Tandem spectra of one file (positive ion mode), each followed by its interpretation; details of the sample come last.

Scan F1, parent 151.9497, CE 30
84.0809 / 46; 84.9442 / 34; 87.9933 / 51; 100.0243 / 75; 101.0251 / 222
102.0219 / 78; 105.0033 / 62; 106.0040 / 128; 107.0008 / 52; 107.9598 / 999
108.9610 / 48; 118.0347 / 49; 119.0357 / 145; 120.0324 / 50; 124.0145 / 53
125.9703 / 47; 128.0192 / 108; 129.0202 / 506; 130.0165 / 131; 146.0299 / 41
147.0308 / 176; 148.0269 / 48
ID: Reads as inorganic or metal-containing ion. This scan alone may not settle the call. Estimated probability 0.78. The spectrum may be mixed. It comes off at 0.7 min.

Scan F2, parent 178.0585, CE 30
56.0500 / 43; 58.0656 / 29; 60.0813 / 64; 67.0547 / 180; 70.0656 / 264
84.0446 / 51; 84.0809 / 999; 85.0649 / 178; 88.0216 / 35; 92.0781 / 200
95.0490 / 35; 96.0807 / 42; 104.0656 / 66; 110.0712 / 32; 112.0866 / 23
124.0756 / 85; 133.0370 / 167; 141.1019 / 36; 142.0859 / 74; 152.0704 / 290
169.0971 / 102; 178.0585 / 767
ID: Ion formula C6H9N3NaO2+; adduct and structure open. This scan alone may not settle the call. Some main peaks are unassigned, so the spectrum may be mixed. It comes off at 0.7 min.

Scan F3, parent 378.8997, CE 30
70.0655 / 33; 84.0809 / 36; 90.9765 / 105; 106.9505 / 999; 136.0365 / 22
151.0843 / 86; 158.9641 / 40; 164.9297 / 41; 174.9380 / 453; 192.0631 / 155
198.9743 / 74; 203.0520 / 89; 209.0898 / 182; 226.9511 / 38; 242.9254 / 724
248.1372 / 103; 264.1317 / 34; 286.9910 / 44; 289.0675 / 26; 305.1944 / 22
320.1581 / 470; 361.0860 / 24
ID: Reads as inorganic or metal-containing ion. Estimated probability 0.80. It comes off at 0.7 min.

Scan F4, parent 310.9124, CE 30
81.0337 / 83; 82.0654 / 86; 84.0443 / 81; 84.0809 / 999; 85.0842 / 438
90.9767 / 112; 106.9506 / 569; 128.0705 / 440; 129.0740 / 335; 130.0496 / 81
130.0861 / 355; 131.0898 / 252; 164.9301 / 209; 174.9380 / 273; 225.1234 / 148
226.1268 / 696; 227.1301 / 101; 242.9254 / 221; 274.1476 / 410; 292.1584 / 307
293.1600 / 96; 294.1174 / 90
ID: Fragments with one fitting formula: 84.0809 C5H10N+, 84.0443 C4H6NO+, 82.0654 C5H8N+, 81.0337 C5H5O+. Formula: undetermined. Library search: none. It comes off at 0.7 min.

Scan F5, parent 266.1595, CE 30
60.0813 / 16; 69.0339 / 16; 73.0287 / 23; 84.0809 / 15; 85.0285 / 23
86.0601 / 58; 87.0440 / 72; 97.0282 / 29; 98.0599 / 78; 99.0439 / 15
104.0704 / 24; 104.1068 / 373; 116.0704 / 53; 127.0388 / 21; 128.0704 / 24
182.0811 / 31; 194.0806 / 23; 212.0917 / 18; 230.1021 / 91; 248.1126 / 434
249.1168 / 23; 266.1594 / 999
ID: Ion formula C11H24NO6+; adduct and structure open. Class: Organooxygen compounds. Estimated probability 0.99. It comes off at 0.8 min.
Fragment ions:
- 73.0287 C3H5O2+
- 85.0285 C4H5O2+
- 86.0601 C4H8NO+
- 87.0440 C4H7O2+
- 97.0282 C5H5O2+
- 98.0599 C5H8NO+
- 104.0704 C4H10NO2+
- 104.1068 C5H14NO+
- 116.0704 C5H10NO2+
- 127.0388 C6H7O3+
- 128.0704 C6H10NO2+
- 182.0811 C9H12NO3+
- 266.1594 C11H24NO6+ precursor

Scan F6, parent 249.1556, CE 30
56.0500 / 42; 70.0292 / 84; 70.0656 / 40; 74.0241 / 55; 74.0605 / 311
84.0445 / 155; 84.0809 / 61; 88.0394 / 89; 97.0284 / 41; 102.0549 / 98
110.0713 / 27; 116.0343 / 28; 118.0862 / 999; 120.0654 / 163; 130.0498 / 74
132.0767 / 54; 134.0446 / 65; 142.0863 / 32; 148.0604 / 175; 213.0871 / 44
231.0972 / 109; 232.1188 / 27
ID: Ranked ion formulas (unconfirmed): C9H21N4O4+, score 0.58. The first would be C9H20N4O4 as [M+H]+. If C9H21N4O4+: assigned ions: 148.0604 C5H10NO4+, 134.0446 C4H8NO4+, 132.0767 C4H10N3O2+, 130.0498 C5H8NO3+, 120.0654 C4H10NO3+, 118.0862 C5H12NO2+, 102.0549 C4H8NO2+, 97.0284 C5H5O2+, 88.0394 C3H6NO2+, 84.0809 C5H10N+, 84.0445 C4H6NO+, 74.0605 C3H8NO+, 74.0241 C2H4NO2+, 70.0292 C3H4NO+, 56.0500 C3H6N+. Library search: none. The spectrum may be mixed. It comes off at 0.8 min.

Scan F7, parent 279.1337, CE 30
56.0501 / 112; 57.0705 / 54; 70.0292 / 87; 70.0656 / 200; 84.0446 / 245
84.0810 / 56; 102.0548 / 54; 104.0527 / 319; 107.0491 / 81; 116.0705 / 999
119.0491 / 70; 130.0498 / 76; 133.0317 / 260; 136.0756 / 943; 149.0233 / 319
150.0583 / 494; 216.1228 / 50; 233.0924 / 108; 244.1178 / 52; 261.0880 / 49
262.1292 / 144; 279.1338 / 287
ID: Fragments with one fitting formula: 136.0756 C8H10NO+, 130.0498 C5H8NO3+, 116.0705 C5H10NO2+, 107.0491 C7H7O+, 102.0548 C4H8NO2+, 84.0810 C5H10N+, 84.0446 C4H6NO+, 70.0656 C4H8N+, 70.0292 C3H4NO+. Formula: undetermined. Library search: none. The spectrum may be mixed. It comes off at 0.9 min.

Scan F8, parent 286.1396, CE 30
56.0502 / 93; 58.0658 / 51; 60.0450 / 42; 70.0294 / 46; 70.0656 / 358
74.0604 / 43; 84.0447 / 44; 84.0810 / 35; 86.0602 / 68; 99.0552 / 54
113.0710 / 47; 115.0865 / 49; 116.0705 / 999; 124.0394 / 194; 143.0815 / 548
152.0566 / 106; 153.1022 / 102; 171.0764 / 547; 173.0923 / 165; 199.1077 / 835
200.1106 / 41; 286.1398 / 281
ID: Likely formula C12H19N3O5 ([M+H]+, ion C12H20N3O5+). Estimated probability 0.84. It comes off at 1.4 min.
Structure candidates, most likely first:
- 0.06 CC=C(NC(=O)C(N)CO)C(=O)N1CCCC1C(=O)O as [M+H]+ (in silico)
- 0.06 Ser-Thr-Pro, CC(O)C(NC(=O)C(N)CO)C(=O)N1CCCC1C(=O)O as [M+H-H2O]+
- 0.88 none of these
Fragment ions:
- 56.0502 C3H6N+
- 58.0658 C3H8N+
- 60.0450 C2H6NO+
- 70.0294 C3H4NO+
- 70.0656 C4H8N+
- 74.0604 C3H8NO+
- 84.0447 C4H6NO+
- 86.0602 C4H8NO+
- 99.0552 C4H7N2O+
- 113.0710 C5H9N2O+
- 115.0865 C5H11N2O+
- 116.0705 C5H10NO2+
- 124.0394 C6H6NO2+
- 143.0815 C6H11N2O2+
- 153.1022 C8H13N2O+
- 171.0764 C7H11N2O3+
- 173.0923 C7H13N2O3+
- 199.1077 C9H15N2O3+
- 286.1398 C12H20N3O5+ precursor

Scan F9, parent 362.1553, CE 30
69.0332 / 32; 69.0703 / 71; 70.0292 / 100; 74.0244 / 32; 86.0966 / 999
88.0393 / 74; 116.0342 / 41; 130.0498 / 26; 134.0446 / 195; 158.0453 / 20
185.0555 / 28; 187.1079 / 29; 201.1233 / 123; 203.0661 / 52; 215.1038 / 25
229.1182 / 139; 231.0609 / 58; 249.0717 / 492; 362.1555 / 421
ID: Tentatively Ile-Asp-Asp, CCC(C)C(N)C(=O)NC(CC(=O)O)C(=O)NC(CC(=O)O)C(=O)O or a related isomer (C14H23N3O8, [M+H]+). Estimated probability 0.51. It comes off at 1.5 min.
Structure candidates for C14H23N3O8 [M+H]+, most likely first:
- 0.04 Ile-Asp-Asp, CCC(C)C(N)C(=O)NC(CC(=O)O)C(=O)NC(CC(=O)O)C(=O)O
- 0.04 CC(C)CC(N)C(=O)NC(CC(=O)NC(CC(=O)O)C(=O)O)C(=O)O (in silico)
- 0.03 Leu-Asp-Asp, CC(C)CC(N)C(=O)NC(CC(=O)O)C(=O)NC(CC(=O)O)C(=O)O
- 0.89 none of these
Fragment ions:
- 69.0703 C5H9+
- 70.0292 C3H4NO+
- 86.0966 C5H12N+
- 88.0393 C3H6NO2+
- 116.0342 C4H6NO3+
- 134.0446 C4H8NO4+
- 201.1233 C9H17N2O3+
- 203.0661 C7H11N2O5+
- 229.1182 C10H17N2O4+
- 231.0609 C8H11N2O6+
- 249.0717 C8H13N2O7+
- 362.1555 C14H24N3O8+ precursor

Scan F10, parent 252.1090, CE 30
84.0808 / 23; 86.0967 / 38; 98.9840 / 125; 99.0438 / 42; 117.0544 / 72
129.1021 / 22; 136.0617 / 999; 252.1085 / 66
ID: Tentatively Deoxyadenosine, Nc1ncnc2c1ncn2C1CC(O)C(CO)O1 (C10H13N5O3, [M+H]+). Estimated probability 0.54. It comes off at 1.5 min.
Structure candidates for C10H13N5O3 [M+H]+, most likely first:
- 0.54 Deoxyadenosine, Nc1ncnc2c1ncn2C1CC(O)C(CO)O1
- 0.05 5'-deoxyadenosine, CC1OC(n2cnc3c(N)ncnc32)C(O)C1O
- 0.41 none of these
Fragment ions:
- 99.0438 C5H7O2+
- 117.0544 C5H9O3+
- 136.0617 C5H6N5+
- 252.1085 C10H14N5O3+ precursor

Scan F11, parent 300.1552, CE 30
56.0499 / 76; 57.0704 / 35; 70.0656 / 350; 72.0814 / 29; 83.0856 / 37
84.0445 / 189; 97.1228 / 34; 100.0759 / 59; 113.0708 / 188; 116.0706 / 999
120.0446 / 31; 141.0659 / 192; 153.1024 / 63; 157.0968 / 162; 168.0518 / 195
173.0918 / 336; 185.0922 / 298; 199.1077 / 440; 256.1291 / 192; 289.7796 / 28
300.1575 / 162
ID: Likely formula C13H21N3O5 ([M+H]+, ion C13H22N3O5+). Class: Carboxylic acids and derivatives. Estimated probability 0.85. It comes off at 1.6 min.
Structure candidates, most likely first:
- 0.15 Thr-Thr-Pro, CC(O)C(N)C(=O)NC(C(=O)N1CCCC1C(=O)O)C(C)O as [M+H-H2O]+
- 0.04 CC=C(N)C(=O)NC(C(=O)N1CCCC1C(=O)O)C(C)O as [M+H]+ (in silico)
- 0.81 none of these
Fragment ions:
- 56.0499 C3H6N+
- 70.0656 C4H8N+
- 84.0445 C4H6NO+
- 100.0759 C5H10NO+
- 113.0708 C5H9N2O+
- 116.0706 C5H10NO2+
- 141.0659 C6H9N2O2+
- 153.1024 C8H13N2O+
- 157.0968 C7H13N2O2+
- 173.0918 C7H13N2O3+
- 185.0922 C8H13N2O3+
- 199.1077 C9H15N2O3+
- 256.1291 C11H18N3O4+
- 300.1575 C13H22N3O5+ precursor

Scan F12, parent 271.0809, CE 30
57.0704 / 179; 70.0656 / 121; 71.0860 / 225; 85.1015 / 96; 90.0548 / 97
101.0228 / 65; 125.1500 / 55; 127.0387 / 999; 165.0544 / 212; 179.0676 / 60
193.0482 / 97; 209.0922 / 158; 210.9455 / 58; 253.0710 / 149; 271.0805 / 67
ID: Fragments with one fitting formula: 127.0387 C6H7O3+, 101.0228 C4H5O3+, 90.0548 C3H8NO2+, 85.1015 C6H13+, 71.0860 C5H11+, 70.0656 C4H8N+, 57.0704 C4H9+. Formula: undetermined. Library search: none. The spectrum may be mixed. It comes off at 2.1 min.

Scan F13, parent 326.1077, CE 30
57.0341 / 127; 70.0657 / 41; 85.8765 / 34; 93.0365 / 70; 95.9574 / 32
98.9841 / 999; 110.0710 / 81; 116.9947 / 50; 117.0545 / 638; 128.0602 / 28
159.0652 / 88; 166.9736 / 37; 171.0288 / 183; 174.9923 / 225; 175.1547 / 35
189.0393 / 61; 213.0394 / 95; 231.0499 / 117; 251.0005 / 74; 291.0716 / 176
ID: Mass differences fit H2O + NH3 to 291.0716. Fragments with one fitting formula: 159.0652 C7H11O4+, 117.0545 C5H9O3+, 110.0710 C5H8N3+. Formula: undetermined. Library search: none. It comes off at 2.1 min.

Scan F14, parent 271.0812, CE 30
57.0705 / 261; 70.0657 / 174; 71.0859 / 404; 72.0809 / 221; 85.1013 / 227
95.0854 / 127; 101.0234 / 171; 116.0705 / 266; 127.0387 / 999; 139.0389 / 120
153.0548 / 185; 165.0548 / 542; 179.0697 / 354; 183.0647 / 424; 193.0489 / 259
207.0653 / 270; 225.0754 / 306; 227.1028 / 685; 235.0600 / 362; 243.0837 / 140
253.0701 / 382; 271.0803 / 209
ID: Mass differences fit H2O to 253.0701, 2 H2O to 235.0600, CH2O2 to 225.0754, CH2O2 + H2O to 207.0653. Fragments with one fitting formula: 153.0548 C8H9O3+, 139.0389 C7H7O3+, 127.0387 C6H7O3+, 116.0705 C5H10NO2+, 101.0234 C4H5O3+, 95.0854 C7H11+, 85.1013 C6H13+, 71.0859 C5H11+, 70.0657 C4H8N+. Formula: undetermined. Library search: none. It comes off at 3.1 min.

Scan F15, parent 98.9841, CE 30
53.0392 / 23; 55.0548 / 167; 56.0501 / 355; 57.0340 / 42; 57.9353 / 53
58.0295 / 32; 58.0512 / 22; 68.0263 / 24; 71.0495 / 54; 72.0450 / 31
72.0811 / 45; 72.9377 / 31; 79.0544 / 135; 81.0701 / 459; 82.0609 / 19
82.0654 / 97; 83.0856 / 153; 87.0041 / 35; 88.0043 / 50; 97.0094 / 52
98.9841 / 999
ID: Formula: undetermined. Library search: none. The spectrum may be mixed. It comes off at 3.7 min.

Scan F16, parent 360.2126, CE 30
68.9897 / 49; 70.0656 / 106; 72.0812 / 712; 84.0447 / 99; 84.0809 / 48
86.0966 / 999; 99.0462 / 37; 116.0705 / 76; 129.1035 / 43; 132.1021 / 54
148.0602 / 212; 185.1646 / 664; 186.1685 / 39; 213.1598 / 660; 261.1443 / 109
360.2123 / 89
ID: Tentatively Leu-Val-Glu, CC(C)CC(N)C(=O)NC(C(=O)NC(CCC(=O)O)C(=O)O)C(C)C or a related isomer (C16H29N3O6, [M+H]+). Class: Polypeptides. Estimated probability 0.51. It comes off at 4.2 min.
Structure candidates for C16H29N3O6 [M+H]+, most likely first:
- 0.06 Val-Ile-Glu, CCC(C)C(NC(=O)C(N)C(C)C)C(=O)NC(CCC(=O)O)C(=O)O
- 0.04 Leu-Val-Glu, CC(C)CC(N)C(=O)NC(C(=O)NC(CCC(=O)O)C(=O)O)C(C)C
- 0.04 Ile-Val-Glu, CCC(C)C(N)C(=O)NC(C(=O)NC(CCC(=O)O)C(=O)O)C(C)C
- 0.86 none of these
Fragment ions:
- 70.0656 C4H8N+
- 72.0812 C4H10N+
- 84.0447 C4H6NO+
- 84.0809 C5H10N+
- 86.0966 C5H12N+
- 116.0705 C5H10NO2+
- 132.1021 C6H14NO2+
- 148.0602 C5H10NO4+
- 185.1646 C10H21N2O+
- 213.1598 C11H21N2O2+
- 261.1443 C11H21N2O5+
- 360.2123 C16H30N3O6+ precursor

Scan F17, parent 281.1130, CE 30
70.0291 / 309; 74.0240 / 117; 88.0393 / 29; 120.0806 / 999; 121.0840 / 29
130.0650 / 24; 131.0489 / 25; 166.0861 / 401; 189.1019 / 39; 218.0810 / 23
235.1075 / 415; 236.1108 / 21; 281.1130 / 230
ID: Tentatively beta-aspartyl-phenylalanine, NC(CC(=O)NC(Cc1ccccc1)C(=O)O)C(=O)O (C13H16N2O5, [M+H]+). Estimated probability 0.62. It comes off at 4.8 min.
Structure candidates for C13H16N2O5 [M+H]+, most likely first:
- 0.62 beta-aspartyl-phenylalanine, NC(CC(=O)NC(Cc1ccccc1)C(=O)O)C(=O)O
- 0.05 Asp-Phe, NC(CC(=O)O)C(=O)NC(Cc1ccccc1)C(=O)O
- 0.33 none of these
Fragment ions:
- 70.0291 C3H4NO+
- 74.0240 C2H4NO2+
- 120.0806 C8H10N+
- 166.0861 C9H12NO2+
- 235.1075 C12H15N2O3+
- 281.1130 C13H17N2O5+ precursor

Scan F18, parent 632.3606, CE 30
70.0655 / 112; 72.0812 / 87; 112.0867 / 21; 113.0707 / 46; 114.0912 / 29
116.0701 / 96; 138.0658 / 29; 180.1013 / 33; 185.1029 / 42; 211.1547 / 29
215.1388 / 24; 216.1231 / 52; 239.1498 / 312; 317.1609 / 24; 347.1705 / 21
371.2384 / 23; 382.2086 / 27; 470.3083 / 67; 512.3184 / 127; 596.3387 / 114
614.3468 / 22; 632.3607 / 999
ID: Mass differences fit 2 H2O to 596.3387, C6H10O5 to 470.3083. Fragments with one fitting formula: 138.0658 C6H8N3O+, 116.0701 C5H10NO2+, 114.0912 C6H12NO+, 113.0707 C5H9N2O+, 112.0867 C5H10N3+, 72.0812 C4H10N+, 70.0655 C4H8N+. Formula: undetermined. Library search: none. It comes off at 4.9 min.

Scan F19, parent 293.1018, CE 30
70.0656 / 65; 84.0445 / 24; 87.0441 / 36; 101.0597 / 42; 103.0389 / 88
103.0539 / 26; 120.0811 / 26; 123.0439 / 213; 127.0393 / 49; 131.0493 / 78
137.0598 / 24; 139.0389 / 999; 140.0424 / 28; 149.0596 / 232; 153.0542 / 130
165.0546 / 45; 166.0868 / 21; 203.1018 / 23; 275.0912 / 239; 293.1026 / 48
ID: Tentatively Oc1cc(O)c(CC(O)Cc2ccc(O)c(O)c2)c(O)c1 or a related isomer (C15H16O6, [M+H]+). Estimated probability 0.52. It comes off at 5.0 min.
Structure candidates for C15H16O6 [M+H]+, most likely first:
- 0.39 Oc1cc(O)c(CC(O)Cc2ccc(O)c(O)c2)c(O)c1
- 0.05 Oc1cc(O)c(CCC(O)c2cccc(O)c2O)c(O)c1
- 0.04 Oc1cc(O)cc(CC(O)Cc2c(O)cc(O)cc2O)c1
- 0.52 none of these
Fragment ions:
- 101.0597 C5H9O2+
- 103.0389 C4H7O3+
- 123.0439 C7H7O2+
- 127.0393 C6H7O3+
- 131.0493 C9H7O+
- 139.0389 C7H7O3+
- 149.0596 C9H9O2+
- 153.0542 C8H9O3+
- 165.0546 C9H9O3+
- 275.0912 C15H15O5+
- 293.1026 C15H17O6+ precursor

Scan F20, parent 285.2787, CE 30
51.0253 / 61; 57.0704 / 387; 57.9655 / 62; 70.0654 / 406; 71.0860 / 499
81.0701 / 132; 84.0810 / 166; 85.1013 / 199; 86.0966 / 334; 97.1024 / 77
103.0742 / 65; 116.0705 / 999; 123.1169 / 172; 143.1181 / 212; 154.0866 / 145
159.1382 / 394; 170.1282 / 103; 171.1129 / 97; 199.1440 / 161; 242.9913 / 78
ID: Fragments with one fitting formula: 159.1382 C9H19O2+, 85.1013 C6H13+, 84.0810 C5H10N+, 81.0701 C6H9+, 71.0860 C5H11+, 70.0654 C4H8N+, 57.0704 C4H9+. Formula: undetermined. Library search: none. It comes off at 5.3 min.

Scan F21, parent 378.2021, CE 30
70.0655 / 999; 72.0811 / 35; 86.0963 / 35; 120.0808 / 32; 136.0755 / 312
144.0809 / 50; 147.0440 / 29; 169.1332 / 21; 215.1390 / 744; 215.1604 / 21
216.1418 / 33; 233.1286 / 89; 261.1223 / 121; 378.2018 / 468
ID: Tentatively Tyr-Pro-Val, CC(C)C(NC(=O)C1CCCN1C(=O)C(N)Cc1ccc(O)cc1)C(=O)O or a related isomer (C19H27N3O5, [M+H]+). Class: Carboxylic acids and derivatives. Estimated probability 0.70. It comes off at 5.3 min.
Structure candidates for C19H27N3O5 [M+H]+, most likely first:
- 0.70 Tyr-Pro-Val, CC(C)C(NC(=O)C1CCCN1C(=O)C(N)Cc1ccc(O)cc1)C(=O)O
- 0.30 none of these
Fragment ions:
- 70.0655 C4H8N+
- 136.0755 C8H10NO+
- 144.0809 C10H10N+
- 215.1390 C10H19N2O3+
- 233.1286 C13H17N2O2+
- 261.1223 C14H17N2O3+
- 378.2018 C19H28N3O5+ precursor

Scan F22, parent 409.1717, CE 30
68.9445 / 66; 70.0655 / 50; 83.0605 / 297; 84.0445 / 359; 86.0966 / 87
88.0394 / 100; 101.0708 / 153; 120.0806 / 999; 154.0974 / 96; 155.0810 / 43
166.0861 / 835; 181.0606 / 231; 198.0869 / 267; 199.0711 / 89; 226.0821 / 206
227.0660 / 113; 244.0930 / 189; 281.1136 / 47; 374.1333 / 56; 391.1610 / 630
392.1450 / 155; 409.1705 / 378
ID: Tentatively Gln-Asp-Phe, NC(=O)CCC(N)C(=O)NC(CC(=O)O)C(=O)NC(Cc1ccccc1)C(=O)O or a related isomer (C18H24N4O7, [M+H]+). Class: Polypeptides. Estimated probability 0.63. It comes off at 5.4 min.
Structure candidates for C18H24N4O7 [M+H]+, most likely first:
- 0.63 Gln-Asp-Phe, NC(=O)CCC(N)C(=O)NC(CC(=O)O)C(=O)NC(Cc1ccccc1)C(=O)O
- 0.37 none of these
Fragment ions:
- 70.0655 C4H8N+
- 83.0605 C4H7N2+
- 84.0445 C4H6NO+
- 86.0966 C5H12N+
- 88.0394 C3H6NO2+
- 101.0708 C4H9N2O+
- 120.0806 C8H10N+
- 154.0974 C7H12N3O+
- 155.0810 C7H11N2O2+
- 166.0861 C9H12NO2+
- 181.0606 C8H9N2O3+
- 198.0869 C8H12N3O3+
- 199.0711 C8H11N2O4+
- 226.0821 C9H12N3O4+
- 227.0660 C9H11N2O5+
- 244.0930 C9H14N3O5+
- 281.1136 C13H17N2O5+
- 374.1333 C18H20N3O6+
- 391.1610 C18H23N4O6+
- 392.1450 C18H22N3O7+
- 409.1705 C18H25N4O7+ precursor

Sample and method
Acquired on: Thermo Scientific Q Exactive Plus
Repository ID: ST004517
